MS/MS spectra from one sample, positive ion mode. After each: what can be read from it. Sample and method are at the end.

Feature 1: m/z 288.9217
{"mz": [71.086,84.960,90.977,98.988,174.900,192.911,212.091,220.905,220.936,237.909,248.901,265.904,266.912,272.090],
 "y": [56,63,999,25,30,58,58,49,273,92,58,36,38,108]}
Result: Likely inorganic or metal-containing ion. (p = 0.80). Retention 48 s.

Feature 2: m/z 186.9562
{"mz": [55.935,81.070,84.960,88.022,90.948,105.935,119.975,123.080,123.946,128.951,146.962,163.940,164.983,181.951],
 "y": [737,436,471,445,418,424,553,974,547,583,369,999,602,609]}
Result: Likely inorganic or metal-containing ion. (p = 0.80). Retention 48 s.

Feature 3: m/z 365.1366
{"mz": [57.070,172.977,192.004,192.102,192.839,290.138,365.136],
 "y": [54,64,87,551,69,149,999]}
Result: Ion formula C20H22NaO5+; adduct and structure open. This ion alone may not settle the call. Retention 49 s.

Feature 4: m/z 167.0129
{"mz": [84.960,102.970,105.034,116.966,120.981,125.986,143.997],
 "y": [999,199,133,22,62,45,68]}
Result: Likely inorganic or metal-containing ion. (p = 0.80). Retention 50 s.

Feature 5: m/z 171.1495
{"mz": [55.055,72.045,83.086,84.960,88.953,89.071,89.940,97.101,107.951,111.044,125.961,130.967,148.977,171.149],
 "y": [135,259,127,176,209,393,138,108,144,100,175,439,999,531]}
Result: Best ion formula, uncertain: C9H19N2O+. This scan alone may not settle the call. Much of the strong signal is not assigned to this ion. Retention 50 s.

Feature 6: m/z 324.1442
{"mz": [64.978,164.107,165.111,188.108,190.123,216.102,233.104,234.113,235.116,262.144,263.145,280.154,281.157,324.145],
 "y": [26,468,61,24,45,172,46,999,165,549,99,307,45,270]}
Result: Best ion formula, uncertain: C16H22NO6+. (p = 0.63). Retention 51 s.
Annotated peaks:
  m/z 164.107 C10H14NO+
  m/z 190.123 C12H16NO+
  m/z 216.102 C13H14NO2+
  m/z 234.113 C13H16NO3+
  m/z 262.144 C15H20NO3+
  m/z 280.154 C15H22NO4+
  m/z 324.145 precursor

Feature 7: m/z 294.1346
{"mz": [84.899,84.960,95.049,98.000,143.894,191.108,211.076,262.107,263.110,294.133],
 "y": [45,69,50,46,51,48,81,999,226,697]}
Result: Ion formula C15H20NO5+; adduct and structure open. This scan alone may not settle the call. (p = 0.92). Retention 53 s.
Annotated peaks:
  m/z 95.049 C6H7O+
  m/z 191.108 C12H15O2+
  m/z 211.076 C14H11O2+
  m/z 262.107 C14H16NO4+
  m/z 294.133 precursor

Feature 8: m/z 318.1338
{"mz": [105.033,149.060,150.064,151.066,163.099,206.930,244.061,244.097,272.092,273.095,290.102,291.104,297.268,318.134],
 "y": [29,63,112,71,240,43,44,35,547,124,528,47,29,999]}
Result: Likely formula C17H19NO5 ([M+H]+, ion C17H20NO5+). This scan alone may not settle the call. (p = 0.81). Retention 56 s.
Annotated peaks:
  m/z 105.033 C7H5O+
  m/z 149.060 C9H9O2+
  m/z 163.099 C10H13NO+•
  m/z 244.061 C13H10NO4+
  m/z 244.097 C14H14NO3+
  m/z 272.092 C15H14NO4+
  m/z 290.102 C15H16NO5+
  m/z 318.134 precursor

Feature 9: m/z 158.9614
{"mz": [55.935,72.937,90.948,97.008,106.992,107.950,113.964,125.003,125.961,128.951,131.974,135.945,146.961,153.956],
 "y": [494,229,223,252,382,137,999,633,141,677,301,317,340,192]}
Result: Likely inorganic or metal-containing ion. (p = 0.80). Retention 57 s.

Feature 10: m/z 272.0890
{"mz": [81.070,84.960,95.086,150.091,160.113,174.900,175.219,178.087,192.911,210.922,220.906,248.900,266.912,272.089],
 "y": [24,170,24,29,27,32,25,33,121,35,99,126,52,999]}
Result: Likely inorganic or metal-containing ion. (p = 0.80). Retention 59 s.

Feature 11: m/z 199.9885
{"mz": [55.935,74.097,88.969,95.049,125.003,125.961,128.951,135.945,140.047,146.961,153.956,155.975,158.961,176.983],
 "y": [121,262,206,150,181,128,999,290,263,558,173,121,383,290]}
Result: Likely inorganic or metal-containing ion. (p = 0.80). Retention 60 s.

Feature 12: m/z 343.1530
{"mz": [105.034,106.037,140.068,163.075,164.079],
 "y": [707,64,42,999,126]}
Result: Tentatively Di(propylene glycol) dibenzoate, CC(COCC(C)OC(=O)c1ccccc1)OC(=O)c1ccccc1 (C20H22O5, [M+H]+). (p = 0.61). Retention 61 s.
Structure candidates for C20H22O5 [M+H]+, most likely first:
  0.61 Di(propylene glycol) dibenzoate, CC(COCC(C)OC(=O)c1ccccc1)OC(=O)c1ccccc1
  0.11 2-(2-benzoyloxypropoxy)propyl benzoate, CC(COC(=O)c1ccccc1)OCC(C)OC(=O)c1ccccc1
  0.10 3-(3-benzoyloxypropoxy)propyl benzoate, O=C(OCCCOCCCOC(=O)c1ccccc1)c1ccccc1
  0.09 2-(1-benzoyloxypropan-2-yloxy)propyl benzoate, CC(COC(=O)c1ccccc1)OC(C)COC(=O)c1ccccc1
  0.09 other
Annotated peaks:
  m/z 105.034 C7H5O+
  m/z 163.075 C10H11O2+

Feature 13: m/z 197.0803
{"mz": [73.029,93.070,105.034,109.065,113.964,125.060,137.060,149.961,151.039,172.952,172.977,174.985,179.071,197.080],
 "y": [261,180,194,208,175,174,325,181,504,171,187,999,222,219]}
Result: Likely formula C10H12O4 ([M+H]+, ion C10H13O4+). (p = 0.88). Retention 65 s.
Annotated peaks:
  m/z 73.029 C3H5O2+
  m/z 93.070 C7H9+
  m/z 105.034 C7H5O+
  m/z 109.065 C7H9O+
  m/z 125.060 C7H9O2+
  m/z 137.060 C8H9O2+
  m/z 151.039 C8H7O3+
  m/z 179.071 C10H11O3+
  m/z 197.080 precursor

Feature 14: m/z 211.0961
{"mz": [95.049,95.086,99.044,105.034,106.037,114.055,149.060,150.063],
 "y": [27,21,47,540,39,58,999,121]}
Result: Tentatively 2-(2-Hydroxyethoxy)ethyl benzoate, O=C(OCCOCCO)c1ccccc1 (C11H14O4, [M+H]+). (p = 0.62). Retention 66 s.
Structure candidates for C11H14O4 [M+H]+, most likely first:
  0.62 2-(2-Hydroxyethoxy)ethyl benzoate, O=C(OCCOCCO)c1ccccc1
  0.38 other
Annotated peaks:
  m/z 99.044 C5H7O2+
  m/z 105.034 C7H5O+
  m/z 149.060 C9H9O2+

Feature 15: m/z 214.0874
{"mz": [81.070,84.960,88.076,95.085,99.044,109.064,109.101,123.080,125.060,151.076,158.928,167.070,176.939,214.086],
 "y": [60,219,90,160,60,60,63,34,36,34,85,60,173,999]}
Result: Low-mass fragments fit 88.076 C4H10NO+, 81.070 C6H9+. Retention 66 s.

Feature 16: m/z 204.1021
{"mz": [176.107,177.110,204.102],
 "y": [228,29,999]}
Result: Best ion formula, uncertain: C12H14NO2+. (p = 0.87). Retention 66 s.
Annotated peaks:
  m/z 176.107 C11H14NO+
  m/z 204.102 precursor

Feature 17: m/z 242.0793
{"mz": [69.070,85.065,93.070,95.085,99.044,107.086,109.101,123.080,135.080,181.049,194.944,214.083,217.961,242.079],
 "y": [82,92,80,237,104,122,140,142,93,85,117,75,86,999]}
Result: Best ion formula, uncertain: C12H13NNaO3+. This ion alone may not settle the call. (p = 0.65). Retention 66 s.
Annotated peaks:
  m/z 69.070 C5H9+
  m/z 85.065 C5H9O+
  m/z 93.070 C7H9+
  m/z 95.085 C7H11+
  m/z 99.044 C5H7O2+
  m/z 107.086 C8H11+
  m/z 123.080 C8H11O+
  m/z 135.080 C9H11O+
  m/z 181.049 C10H8NNaO+•
  m/z 214.083 C11H13NNaO2+
  m/z 242.079 precursor

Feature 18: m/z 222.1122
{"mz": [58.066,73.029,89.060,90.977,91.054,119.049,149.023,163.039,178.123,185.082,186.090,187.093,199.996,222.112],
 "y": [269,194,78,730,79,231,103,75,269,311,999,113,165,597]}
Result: Best ion formula, uncertain: C12H16NO3+. Retention 67 s.

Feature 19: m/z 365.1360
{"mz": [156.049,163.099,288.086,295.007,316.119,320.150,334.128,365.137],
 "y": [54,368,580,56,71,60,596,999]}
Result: Ion formula C20H22NaO5+; adduct and structure open. This ion alone may not settle the call. Much of the strong signal is not assigned to this ion. Retention 69 s.

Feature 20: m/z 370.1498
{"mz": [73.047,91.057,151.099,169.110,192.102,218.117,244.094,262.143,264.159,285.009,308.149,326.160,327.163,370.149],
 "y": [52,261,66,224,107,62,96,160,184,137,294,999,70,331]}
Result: Best ion formula, uncertain: C17H24NO8+. This spectrum alone may not be enough to confirm it. (p = 0.63). Retention 70 s.
Annotated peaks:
  m/z 192.102 C11H14NO2+
  m/z 218.117 C13H16NO2+
  m/z 262.143 C15H20NO3+
  m/z 264.159 C15H22NO3+
  m/z 308.149 C16H22NO5+
  m/z 326.160 C16H24NO6+
  m/z 370.149 precursor

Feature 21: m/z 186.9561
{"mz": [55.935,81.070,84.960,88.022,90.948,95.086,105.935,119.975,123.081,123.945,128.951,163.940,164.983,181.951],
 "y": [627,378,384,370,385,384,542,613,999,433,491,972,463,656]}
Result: Likely inorganic or metal-containing ion. (p = 0.80). Retention 70 s.

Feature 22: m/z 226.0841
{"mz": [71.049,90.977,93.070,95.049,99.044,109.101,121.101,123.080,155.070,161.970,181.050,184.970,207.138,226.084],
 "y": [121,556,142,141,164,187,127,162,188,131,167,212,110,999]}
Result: Best ion formula, uncertain: C12H13NNaO2+. This ion alone may not settle the call. (p = 0.80). Retention 71 s.
Annotated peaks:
  m/z 71.049 C4H7O+
  m/z 93.070 C7H9+
  m/z 95.049 C6H7O+
  m/z 99.044 C5H7O2+
  m/z 121.101 C9H13+
  m/z 123.080 C8H11O+
  m/z 155.070 C9H10NNa+•
  m/z 181.050 C10H8NNaO+•
  m/z 226.084 precursor

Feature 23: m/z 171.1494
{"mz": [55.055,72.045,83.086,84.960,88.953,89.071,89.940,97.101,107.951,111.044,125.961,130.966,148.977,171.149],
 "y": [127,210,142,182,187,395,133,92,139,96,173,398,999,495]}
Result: Best ion formula, uncertain: C9H19N2O+. Much of the strong signal is not assigned to this ion. Retention 71 s.

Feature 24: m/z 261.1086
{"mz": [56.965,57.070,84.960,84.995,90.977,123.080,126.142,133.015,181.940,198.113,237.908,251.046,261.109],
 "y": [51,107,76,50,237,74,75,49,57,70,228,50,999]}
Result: Likely inorganic or metal-containing ion. This scan alone may not settle the call. (p = 0.69). Retention 71 s.

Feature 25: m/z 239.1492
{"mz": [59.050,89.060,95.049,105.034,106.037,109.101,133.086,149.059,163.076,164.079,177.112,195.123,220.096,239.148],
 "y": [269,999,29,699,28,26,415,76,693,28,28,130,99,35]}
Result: Tentatively pentaethylene glycol, OCCOCCOCCOCCOCCO (C10H22O6, [M+H]+). (p = 0.53). Retention 71 s.
Structure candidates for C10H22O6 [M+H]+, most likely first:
  0.53 pentaethylene glycol, OCCOCCOCCOCCOCCO
  0.47 other
Annotated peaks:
  m/z 59.050 C3H7O+
  m/z 89.060 C4H9O2+
  m/z 105.034 C7H5O+
  m/z 133.086 C6H13O3+
  m/z 195.123 C8H19O5+
  m/z 239.148 precursor

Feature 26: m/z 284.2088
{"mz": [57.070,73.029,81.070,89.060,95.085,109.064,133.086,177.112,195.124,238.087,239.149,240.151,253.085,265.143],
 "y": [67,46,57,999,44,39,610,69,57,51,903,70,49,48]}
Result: Tentatively 3,6,9,12,15-Pentaoxaheptadecan-1-ol, CCOCCOCCOCCOCCOCCO (C12H26O6, [M+NH4]+). (p = 0.53). Retention 72 s.
Structure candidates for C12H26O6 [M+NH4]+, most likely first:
  0.53 3,6,9,12,15-Pentaoxaheptadecan-1-ol, CCOCCOCCOCCOCCOCCO
  0.47 other
Annotated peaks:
  m/z 57.070 C4H9+
  m/z 73.029 C3H5O2+
  m/z 81.070 C6H9+
  m/z 89.060 C4H9O2+
  m/z 95.085 C7H11+
  m/z 133.086 C6H13O3+
  m/z 195.124 C8H19O5+
  m/z 239.149 C10H23O6+

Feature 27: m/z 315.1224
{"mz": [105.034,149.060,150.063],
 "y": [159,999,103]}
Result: [M+H]+ of C18H18O5, probably Diethylene glycol dibenzoate, O=C(OCCOCCOC(=O)c1ccccc1)c1ccccc1. (p = 0.84). Retention 75 s.
Structure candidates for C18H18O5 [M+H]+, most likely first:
  0.84 Diethylene glycol dibenzoate, O=C(OCCOCCOC(=O)c1ccccc1)c1ccccc1
  0.16 other
Annotated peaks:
  m/z 105.034 C7H5O+ benzoyl
  m/z 149.060 C9H9O2+ (*CCOC(=O)c1ccccc1)

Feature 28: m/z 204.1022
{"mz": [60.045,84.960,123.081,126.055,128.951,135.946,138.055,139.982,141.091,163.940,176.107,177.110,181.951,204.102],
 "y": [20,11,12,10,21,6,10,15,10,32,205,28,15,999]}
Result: Best ion formula, uncertain: C12H14NO2+. (p = 0.67). Retention 76 s.
Annotated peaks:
  m/z 60.045 C2H6NO+
  m/z 123.081 C8H11O+
  m/z 126.055 C6H8NO2+
  m/z 138.055 C7H8NO2+
  m/z 176.107 C11H14NO+
  m/z 204.102 precursor

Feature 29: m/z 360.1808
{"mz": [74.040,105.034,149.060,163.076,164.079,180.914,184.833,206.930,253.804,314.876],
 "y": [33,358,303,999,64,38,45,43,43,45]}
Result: Tentatively Di(propylene glycol) dibenzoate, CC(COCC(C)OC(=O)c1ccccc1)OC(=O)c1ccccc1 (C20H22O5, [M+NH4]+). (p = 0.61). Retention 76 s.
Structure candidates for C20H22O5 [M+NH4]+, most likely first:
  0.61 Di(propylene glycol) dibenzoate, CC(COCC(C)OC(=O)c1ccccc1)OC(=O)c1ccccc1
  0.14 2-(2-benzoyloxypropoxy)propyl benzoate, CC(COC(=O)c1ccccc1)OCC(C)OC(=O)c1ccccc1
  0.06 2-(1-benzoyloxypropan-2-yloxy)propyl benzoate, CC(COC(=O)c1ccccc1)OC(C)COC(=O)c1ccccc1
  0.04 3-(3-benzoyloxypropoxy)propyl benzoate, O=C(OCCCOCCCOC(=O)c1ccccc1)c1ccccc1
  0.15 other
Annotated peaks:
  m/z 105.034 C7H5O+
  m/z 149.060 C9H9O2+
  m/z 163.076 C10H11O2+

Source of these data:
Source: Homo sapiens
Acquired on: Q Exactive
Extract: ethanol-water (9:1)
Method: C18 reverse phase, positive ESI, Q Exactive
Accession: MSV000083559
